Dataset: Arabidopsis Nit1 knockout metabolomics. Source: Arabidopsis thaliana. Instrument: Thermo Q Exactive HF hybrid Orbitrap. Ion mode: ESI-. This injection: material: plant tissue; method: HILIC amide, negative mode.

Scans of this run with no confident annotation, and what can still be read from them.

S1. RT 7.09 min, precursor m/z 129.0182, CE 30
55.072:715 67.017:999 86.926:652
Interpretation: The ion is C5H5O4-. This scan alone may not settle the call. The spectrum may be mixed.

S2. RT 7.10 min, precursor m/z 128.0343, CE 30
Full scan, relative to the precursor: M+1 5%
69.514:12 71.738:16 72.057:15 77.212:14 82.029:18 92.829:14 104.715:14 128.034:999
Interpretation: Tentative composition C5H6NO3-. This scan alone may not settle the call.

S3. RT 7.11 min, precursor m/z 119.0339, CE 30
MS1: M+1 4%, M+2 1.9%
59.012:999[C2H3O2- (C2H4O2 lost)] 71.012:186[C3H3O2- (CH4O2 lost)]
Interpretation: The ion is C4H7O4-.

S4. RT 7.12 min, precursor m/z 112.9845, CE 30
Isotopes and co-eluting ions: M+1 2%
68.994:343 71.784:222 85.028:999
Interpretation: The ion is C2F3O2-. This scan alone may not settle the call. Some main peaks are unassigned, so the spectrum may be mixed.

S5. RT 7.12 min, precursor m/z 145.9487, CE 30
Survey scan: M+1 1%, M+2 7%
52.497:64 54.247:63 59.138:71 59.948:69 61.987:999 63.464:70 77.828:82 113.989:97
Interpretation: Likely inorganic or metal-containing ion. This scan alone may not settle the call.

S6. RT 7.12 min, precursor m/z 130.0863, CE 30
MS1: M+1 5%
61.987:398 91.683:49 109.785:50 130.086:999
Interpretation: The ion is C6H12NO2-. This scan alone may not settle the call.

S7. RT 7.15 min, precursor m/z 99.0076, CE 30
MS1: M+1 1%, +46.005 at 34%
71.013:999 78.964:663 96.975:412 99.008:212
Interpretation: The ion is C4H3O3-.

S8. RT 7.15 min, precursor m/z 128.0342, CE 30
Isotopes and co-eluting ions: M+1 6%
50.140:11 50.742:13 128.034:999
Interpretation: The ion is C5H6NO3-. This scan alone may not settle the call.
